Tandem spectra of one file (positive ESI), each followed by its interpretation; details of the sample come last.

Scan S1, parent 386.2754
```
103.0755   100 C5H11O2+
147.1018   62 C7H15O3+
89.0599   16 C4H9O2+
386.2759   16 C17H40NO8+ precursor
133.0862   8
369.2488   7 C17H37O8+ (loss of NH3)
253.1655   5 C11H25O6+
117.0911   4 C6H13O2+
126.0916   4
```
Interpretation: [M+NH4]+ of C17H36O8; a weak lead is 1,3-bis[2-[2-(2-methoxyethoxy)ethoxy]ethoxy]propane, COCCOCCOCCOCCCOCCOCCOCCOC or something close to it. Retention time: 4.9 min.

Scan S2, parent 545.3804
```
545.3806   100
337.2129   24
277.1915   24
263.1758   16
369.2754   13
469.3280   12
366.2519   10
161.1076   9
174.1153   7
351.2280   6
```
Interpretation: By mass alone: 161.1076 C10H13N2+. Retention time: 5.5 min.

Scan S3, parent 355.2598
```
355.2598   100 C19H35N2O4+ precursor
175.1232   34 C11H15N2+
220.1574   18 C13H20N2O+•
261.1964   18 C16H25N2O+ (loss of C3H10O3)
279.2071   11 C16H27N2O2+ (loss of C3H8O2)
202.1466   11
176.1072   10 C11H14NO+
203.1546   9
246.1730   8
191.1182   8 C11H15N2O+
```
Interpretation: [M+H]+ of C19H34N2O4; a weak lead is Cc1cccc(N(CC(C)O)CC(C)O)c1N(CC(C)O)CC(C)O or something close to it. Likely class: Benzene and substituted derivatives. Retention time: 5.3 min.
Possible structures for C19H34N2O4 [M+H]+ (probability): Cc1cccc(N(CC(C)O)CC(C)O)c1N(CC(C)O)CC(C)O (0.33); Cc1ccc(N(CC(C)O)CC(C)O)cc1N(CC(C)O)CC(C)O (0.05); not listed (0.62)

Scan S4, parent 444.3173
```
89.0599   100 C4H9O2+
133.0861   36
177.1124   31 C8H17O4+
117.0548   18 C5H9O3+
444.3157   15 C20H46NO9+ precursor
117.0911   11 C6H13O2+
103.0755   9 C5H11O2+
147.1018   8 C7H15O3+
87.0442   7 C4H7O2+
235.1547   6 C11H23O5+
```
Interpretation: [M+NH4]+ of C20H42O9; a weak lead is OCCOCCOCCOCCCCOCCCCOCCOCCOCCO or something close to it. Likely class: Organooxygen compounds. Retention time: 5.5 min.

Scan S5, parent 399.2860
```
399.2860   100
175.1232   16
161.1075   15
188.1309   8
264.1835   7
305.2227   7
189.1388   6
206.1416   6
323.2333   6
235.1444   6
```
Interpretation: Formula candidates: C21H39N2O5+ (score 0.89, explains 87%). If right, neutral C21H38N2O5, [M+H]+. Assuming C21H39N2O5+: fragments: 323.2333 C18H31N2O3+, 305.2227 C18H29N2O2+, 189.1388 C12H17N2+, 175.1232 C11H15N2+, 161.1075 C10H13N2+. Retention time: 5.5 min.

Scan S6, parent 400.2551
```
133.0860   100
115.0755   60 C6H11O2+
75.0444   58 C3H7O2+
191.1279   55 C9H19O4+
117.0547   50 C5H9O3+
173.1174   48 C9H17O3+
383.2648   46
113.0598   33 C6H9O2+
117.0911   30 C6H13O2+
89.0598   24 C4H9O2+
```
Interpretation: Likely formula C17H34O9 ([M+NH4]+, ion C17H38NO9+). A better scan would help confirm this. Retention time: 5.1 min.
Possible structures (probability): COCCOCCOCCOCCOCCOCCOCCC(=O)OC as [M+NH4]+ (0.14); CCOCCOCCOCCOCCOCCOCCOCC(=O)OC as [M+NH4]+ (0.05); COCCOCCOCCOCCOCCOCCOCCOCCON as [M+H]+ (0.04); not listed (0.77)

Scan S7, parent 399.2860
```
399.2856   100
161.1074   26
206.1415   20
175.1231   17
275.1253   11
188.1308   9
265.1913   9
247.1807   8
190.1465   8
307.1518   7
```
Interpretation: Formula candidates: C21H39N2O5+ (score 0.88, explains 72%). If right, neutral C21H38N2O5, [M+H]+. Assuming C21H39N2O5+: fragment formulas: 265.1913 C15H25N2O2+, 175.1231 C11H15N2+, 161.1074 C10H13N2+. Retention time: 5.3 min.

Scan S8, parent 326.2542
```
117.0911   100 C6H13O2+
117.0548   44 C5H9O3+
309.2274   36 C15H33O6+ (loss of NH3)
175.1331   30 C9H19O3+
131.0704   11 C6H11O3+
103.0391   6 C4H7O3+
193.1437   6 C9H21O4+
115.0755   6 C6H11O2+
233.1750   5 C12H25O4+ (loss of C3H11NO2)
145.0861   5 C7H13O3+
```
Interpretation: [M+NH4]+ of C15H32O6; a weak lead is PPG (5), CC(O)COC(C)COC(C)COC(C)COC(C)CO or something close to it. Likely class: Organooxygen compounds. Retention time: 5.4 min.
Possible structures for C15H32O6 [M+NH4]+ (probability): PPG (5), CC(O)COC(C)COC(C)COC(C)COC(C)CO (0.32); OCCCOCCCOCCCOCCCOCCCO (0.22); CC(O)COCC(C)OCC(C)OCC(C)OCC(C)O (in silico) (0.06); CC(O)COC(C)COCC(C)OCC(C)OCC(C)O (0.04); CC(O)COCC(C)OC(C)COCC(C)OC(C)CO (0.03); not listed (0.33)

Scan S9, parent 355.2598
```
355.2599   100 C19H35N2O4+ precursor
175.1233   30 C11H15N2+
220.1574   17 C13H20N2O+•
261.1965   16 C16H25N2O+ (loss of C3H10O3)
279.2071   11 C16H27N2O2+ (loss of C3H8O2)
246.1730   10
202.1466   10
203.1547   8
191.1183   8 C11H15N2O+
188.1302   6 C12H16N2+•
```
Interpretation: [M+H]+ of C19H34N2O4; a weak lead is Cc1cccc(N(CC(C)O)CC(C)O)c1N(CC(C)O)CC(C)O or something close to it. Retention time: 5.5 min.
Possible structures for C19H34N2O4 [M+H]+ (probability): Cc1cccc(N(CC(C)O)CC(C)O)c1N(CC(C)O)CC(C)O (0.33); Cc1ccc(N(CC(C)O)CC(C)O)cc1N(CC(C)O)CC(C)O (0.05); not listed (0.62)

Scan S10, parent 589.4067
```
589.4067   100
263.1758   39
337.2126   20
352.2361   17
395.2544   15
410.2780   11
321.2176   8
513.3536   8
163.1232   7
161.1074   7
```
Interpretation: By mass alone: 163.1232 C10H15N2+, 161.1074 C10H13N2+. Retention time: 5.7 min.

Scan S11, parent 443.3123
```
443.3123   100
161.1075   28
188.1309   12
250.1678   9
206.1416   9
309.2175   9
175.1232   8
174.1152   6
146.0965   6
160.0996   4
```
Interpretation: Formula candidates: C23H43N2O6+ (score 0.87, explains 85%). If right, neutral C23H42N2O6, [M+H]+. Assuming C23H43N2O6+: assigned ions: 309.2175 C17H29N2O3+, 175.1232 C11H15N2+, 161.1075 C10H13N2+, 146.0965 C10H12N+. Retention time: 5.7 min.

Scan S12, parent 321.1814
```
164.0708   100 C9H10NO2+
196.0971   28 C10H14NO3+
138.0915   21 C8H12NO+
152.0708   20 C8H10NO2+
136.0759   12 C8H10NO+
321.1808   7 C17H25N2O4+ precursor
184.0971   5 C9H14NO3+
```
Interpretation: Tentative composition C17H25N2O4+. The call may need more than this one scan. Retention time: 5.6 min.

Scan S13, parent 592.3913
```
89.0599   100 C4H9O2+
133.0861   63
117.0548   26 C5H9O3+
87.0443   20 C4H7O2+
177.1124   16 C8H17O4+
131.0705   7 C6H11O3+
```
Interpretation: [M+NH4]+ of C26H54O13; a weak lead is OCCOCCOCCOCCOCCOCCCCOCCOCCOCCOCCOCCOCCO or something close to it. Retention time: 5.2 min.

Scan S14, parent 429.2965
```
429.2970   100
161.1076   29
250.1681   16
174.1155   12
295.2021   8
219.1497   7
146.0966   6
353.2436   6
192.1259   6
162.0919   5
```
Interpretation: Formula candidates: C22H41N2O6+ (score 0.56, explains 96%). If right, neutral C22H40N2O6, [M+H]+. Assuming C22H41N2O6+: fragments: 353.2436 C19H33N2O4+, 295.2021 C16H27N2O3+, 219.1497 C13H19N2O+, 162.0919 C10H12NO+, 161.1076 C10H13N2+, 146.0966 C10H12N+. Retention time: 5.4 min.

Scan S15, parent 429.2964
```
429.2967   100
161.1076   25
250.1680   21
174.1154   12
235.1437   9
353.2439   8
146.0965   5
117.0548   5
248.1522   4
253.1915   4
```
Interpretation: Formula candidates: C22H41N2O6+ (score 0.25, explains 82%). By mass alone: 161.1076 C10H13N2+, 146.0965 C10H12N+, 117.0548 C5H9O3+. Retention time: 5.5 min.

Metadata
Source given for the study: environmental samples
Acquired on: Q Exactive
Material: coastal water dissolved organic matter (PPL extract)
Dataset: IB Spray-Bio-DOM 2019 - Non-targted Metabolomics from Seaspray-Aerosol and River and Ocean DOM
